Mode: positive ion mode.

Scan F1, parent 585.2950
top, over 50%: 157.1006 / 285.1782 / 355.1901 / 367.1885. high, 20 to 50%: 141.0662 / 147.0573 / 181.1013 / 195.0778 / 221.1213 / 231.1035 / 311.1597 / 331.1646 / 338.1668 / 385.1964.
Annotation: Tentative composition C29H45O12+. This scan alone may not settle the call. Some main peaks are unassigned, so the spectrum may be mixed. RT 3.0 min.

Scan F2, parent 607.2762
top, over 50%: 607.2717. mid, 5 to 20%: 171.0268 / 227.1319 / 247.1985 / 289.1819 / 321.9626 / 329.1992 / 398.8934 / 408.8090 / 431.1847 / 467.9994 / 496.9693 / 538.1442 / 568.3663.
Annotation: Tentative composition C29H44NaO12+. This ion alone may not settle the call. RT 3.0 min.

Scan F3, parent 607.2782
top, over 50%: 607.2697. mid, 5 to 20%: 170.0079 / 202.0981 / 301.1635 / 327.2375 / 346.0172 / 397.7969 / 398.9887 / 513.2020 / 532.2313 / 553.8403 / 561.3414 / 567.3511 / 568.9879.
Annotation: Tentative composition C29H44NaO12+. This ion alone may not settle the call. RT 3.0 min.

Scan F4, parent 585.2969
top, over 50%: 157.0987 / 355.1893. high, 20 to 50%: 129.0676 [C10H9+] / 141.0704 [C11H9+] / 143.0842 [C11H11+] / 159.1158 [C12H15+] / 161.0958 [C11H13O+] / 181.1006 [C14H13+] / 291.1763 / 307.1706 / 319.1674 [C22H23O2+] / 321.1854 [C22H25O2+] / 349.1791 / 367.1919 [C16H31O9+].
Annotation: Tentative composition C29H45O12+. Estimated probability 0.55. RT 3.0 min.
Ranked candidates for C29H44O12 [M+H]+: Ouabain, CC1OC(OC2CC(O)C3(CO)C4C(O)CC5(C)C(C6=CC(=O)OC6)CCC5(O)C4CCC3(O)C2)C(O)C(O)C1O (0.30); CC1OC(OC2CC(O)C3(CO)C4C(O)CC5(C)C(C6=CC(=O)CO6)CCC5(O)C4CCC3(O)C2)C(O)C(O)C1O (0.05); not listed (0.65)

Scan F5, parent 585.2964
top, over 50%: 157.1010 [C12H13+]. high, 20 to 50%: 129.0675 / 141.0689 [C11H9+] / 145.0981 / 159.0787 [C11H11O+] / 159.1152 [C12H15+] / 259.1473 [C20H19+] / 319.1668 [C22H23O2+] / 332.1723 / 337.1785 / 349.1753 / 355.1868 / 367.1871 / 385.1967.
Annotation: [M+H]+ of C29H44O12; a weak lead is Ouabain, CC1OC(OC2CC(O)C3(CO)C4C(O)CC5(C)C(C6=CC(=O)OC6)CCC5(O)C4CCC3(O)C2)C(O)C(O)C1O or something close to it. Estimated probability 0.61. RT 3.1 min.
Ranked candidates for C29H44O12 [M+H]+: Ouabain, CC1OC(OC2CC(O)C3(CO)C4C(O)CC5(C)C(C6=CC(=O)OC6)CCC5(O)C4CCC3(O)C2)C(O)C(O)C1O (0.61); CC1OC(OC2CC(O)C3(CO)C4C(O)CC5(C)C(c6coc(O)c6)CCC5(O)C4CCC3(O)C2)C(O)C(O)C1O (0.06); not listed (0.33)

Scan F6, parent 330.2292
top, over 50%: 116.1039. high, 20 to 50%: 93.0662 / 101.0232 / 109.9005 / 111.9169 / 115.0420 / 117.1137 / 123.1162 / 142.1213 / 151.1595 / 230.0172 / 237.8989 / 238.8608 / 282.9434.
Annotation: The ion is C17H32NO5+. This scan alone may not settle the call. Some main peaks are unassigned, so the spectrum may be mixed. RT 3.1 min.

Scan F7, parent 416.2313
top, over 50%: 159.0666 / 202.1092 [C9H16NO4+] / 216.1204 [C10H18NO4+]. high, 20 to 50%: 99.0405 / 102.0924 [C5H12NO+] / 123.1116 / 128.1064 [C7H14NO+] / 143.0966 / 156.0983 / 185.1031 / 217.1274 / 239.0854 / 242.1326 / 317.0735.
Annotation: Ion C20H34NO8+, likely [M+H]+ of C20H33NO8; structure open. This scan alone may not settle the call. Estimated probability 0.89. RT 3.1 min.
Ranked candidates for C20H33NO8 [M+H]+: COC(=O)CCC(=O)OCCN1C(C)(C)CC(OC(=O)CCC(=O)O)CC1(C)C (in silico) (0.14); not listed (0.86)

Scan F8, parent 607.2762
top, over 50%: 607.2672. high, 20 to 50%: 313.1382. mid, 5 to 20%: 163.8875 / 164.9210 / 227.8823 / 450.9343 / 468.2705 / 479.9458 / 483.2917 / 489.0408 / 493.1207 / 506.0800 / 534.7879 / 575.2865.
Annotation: Tentative composition C29H44NaO12+. This ion alone may not settle the call. Some main peaks are unassigned, so the spectrum may be mixed. RT 3.0 min.

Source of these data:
Instrument: maXis
Preparation in this study: Stock compounds (10 mM DMSO) pooled per row into methanol, diluted to 10 µM; Kinetex C18 column, 7 min water-acetonitrile gradient with 0.1% formic acid; Bruker maXis qTOF, positive ESI, data-dependent MS/MS.
This injection: extract: methanol; run type: standard; dose: 10 µM
Data set: NIH Pharmacologically Active Library
MassIVE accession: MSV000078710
